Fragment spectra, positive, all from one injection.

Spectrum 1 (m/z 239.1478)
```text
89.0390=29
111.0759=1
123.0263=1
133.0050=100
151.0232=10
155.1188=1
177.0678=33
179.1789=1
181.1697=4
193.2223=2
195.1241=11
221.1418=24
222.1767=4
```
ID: Ion formula C10H23O6+; adduct and structure open. This scan alone may not settle the call. Much of the strong signal is not assigned to this ion. Observed at 246 s.

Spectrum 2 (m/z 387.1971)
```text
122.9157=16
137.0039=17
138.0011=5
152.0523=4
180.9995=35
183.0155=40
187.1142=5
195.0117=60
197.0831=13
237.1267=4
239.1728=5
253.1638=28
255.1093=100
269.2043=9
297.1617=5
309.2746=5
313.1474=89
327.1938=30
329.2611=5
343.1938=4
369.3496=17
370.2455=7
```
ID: Tentative composition C17H32NaO8+. This scan alone may not settle the call. Observed at 247 s.

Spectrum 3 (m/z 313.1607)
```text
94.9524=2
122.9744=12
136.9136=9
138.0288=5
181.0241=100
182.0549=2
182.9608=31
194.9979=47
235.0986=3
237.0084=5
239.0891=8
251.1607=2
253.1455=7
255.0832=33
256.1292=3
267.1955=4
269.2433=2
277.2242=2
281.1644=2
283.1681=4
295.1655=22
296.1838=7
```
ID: Tentative composition C14H26NaO6+. This scan alone may not settle the call. Much of the strong signal is not assigned to this ion. Observed at 250 s.

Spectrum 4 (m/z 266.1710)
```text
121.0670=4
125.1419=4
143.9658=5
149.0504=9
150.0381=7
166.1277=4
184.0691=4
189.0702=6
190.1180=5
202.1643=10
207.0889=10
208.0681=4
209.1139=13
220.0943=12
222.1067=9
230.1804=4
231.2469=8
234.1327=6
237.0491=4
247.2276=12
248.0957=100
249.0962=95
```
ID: Tentative composition C13H25NNaO3+. Another ion of the same compound would help confirm this. Much of the strong signal is not assigned to this ion. Observed at 254 s.

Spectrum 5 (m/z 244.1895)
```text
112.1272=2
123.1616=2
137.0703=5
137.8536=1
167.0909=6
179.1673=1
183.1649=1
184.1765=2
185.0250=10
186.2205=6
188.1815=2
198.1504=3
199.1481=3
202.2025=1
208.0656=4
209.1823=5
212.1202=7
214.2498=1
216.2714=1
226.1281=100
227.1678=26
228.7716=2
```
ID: Ion formula C13H26NO3+; adduct and structure open. This scan alone may not settle the call. Much of the strong signal is not assigned to this ion. Observed at 259 s.

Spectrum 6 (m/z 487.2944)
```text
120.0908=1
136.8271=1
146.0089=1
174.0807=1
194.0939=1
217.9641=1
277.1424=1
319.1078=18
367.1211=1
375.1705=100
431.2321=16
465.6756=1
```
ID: Tentatively CC(C)(C)c1cc2c(c(C(C)(C)C)c1)OP(=O)(O)Oc1c(cc(C(C)(C)C)cc1C(C)(C)C)C2 (C29H43O4P, [M+H]+). Likely class: Organic phosphoric acids and derivatives. (p = 0.52). Observed at 267 s.
Structure candidates for C29H43O4P [M+H]+, most likely first: CC(C)(C)c1cc2c(c(C(C)(C)C)c1)OP(=O)(O)Oc1c(cc(C(C)(C)C)cc1C(C)(C)C)C2 0.52; CC(C)(C)c1ccc2c(C(C)(C)C)c1Cc1c(C(C)(C)C)ccc(c1C(C)(C)C)OP(=O)(O)O2 0.04; COP1(=O)Oc2c(cc(C(C)(C)C)cc2C(C)(C)C)-c2cc(C(C)(C)C)cc(C(C)(C)C)c2O1 0.04; CC(C)(C)c1cc2c(c(C(C)(C)C)c1)Cc1c(cc(C(C)(C)C)cc1C(C)(C)C)OP(=O)(O)O2 0.04; other 0.36
Peak formulas, by exact mass: m/z 319.1078 C17H20O4P+; m/z 375.1705 C21H28O4P+; m/z 431.2321 C25H36O4P+ (C4H8 lost)

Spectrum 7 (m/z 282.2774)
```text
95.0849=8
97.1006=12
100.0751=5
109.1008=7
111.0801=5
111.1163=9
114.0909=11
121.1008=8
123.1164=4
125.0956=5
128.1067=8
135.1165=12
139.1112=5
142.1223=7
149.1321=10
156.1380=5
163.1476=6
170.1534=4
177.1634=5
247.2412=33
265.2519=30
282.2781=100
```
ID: Tentatively the lipid FA 18:1 amide (C18H35NO, [M+H]+). (p = 0.61). Observed at 270 s.
Peak formulas, by exact mass: m/z 95.0849 C7H11+; m/z 97.1006 C7H13+; m/z 100.0751 C5H10NO+; m/z 109.1008 C8H13+; m/z 111.0801 C7H11O+; m/z 111.1163 C8H15+; m/z 114.0909 C6H12NO+; m/z 121.1008 C9H13+; m/z 123.1164 C9H15+; m/z 125.0956 C8H13O+; m/z 128.1067 C7H14NO+; m/z 135.1165 C10H15+; m/z 139.1112 C9H15O+; m/z 142.1223 C8H16NO+; m/z 149.1321 C11H17+; m/z 156.1380 C9H18NO+; m/z 170.1534 C10H20NO+; m/z 247.2412 C18H31+ (H2O + NH3 lost); m/z 265.2519 C18H33O+ (NH3 lost); m/z 282.2781 C18H36NO+ (precursor)

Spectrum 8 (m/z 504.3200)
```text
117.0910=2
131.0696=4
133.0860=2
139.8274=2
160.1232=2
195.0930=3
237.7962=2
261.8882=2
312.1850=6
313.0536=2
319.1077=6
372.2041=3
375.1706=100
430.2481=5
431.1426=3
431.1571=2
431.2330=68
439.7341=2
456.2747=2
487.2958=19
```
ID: Tentative composition C29H47NO4P+. (p = 0.59). Observed at 273 s.
Structure candidates for C29H43O4P [M+NH4]+, most likely first: CC(C)(C)c1cc2c(c(C(C)(C)C)c1)OP(=O)(O)Oc1c(cc(C(C)(C)C)cc1C(C)(C)C)C2 0.47; other 0.53
Peak formulas, by exact mass: m/z 319.1077 C17H20O4P+; m/z 375.1706 C21H28O4P+; m/z 430.2481 C25H37NO3P+ (C4H10O lost); m/z 431.2330 C25H36O4P+ (C4H11N lost); m/z 487.2958 C29H44O4P+ (NH3 lost)

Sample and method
Organism or sample type: Homo sapiens
MS platform: LTQ Orbitrap Velos
This injection: treatment: icMERS-CoV infection; method: lipidomics, positive mode; time: 3 hours; material: Calu-3 2B4 cells
Study: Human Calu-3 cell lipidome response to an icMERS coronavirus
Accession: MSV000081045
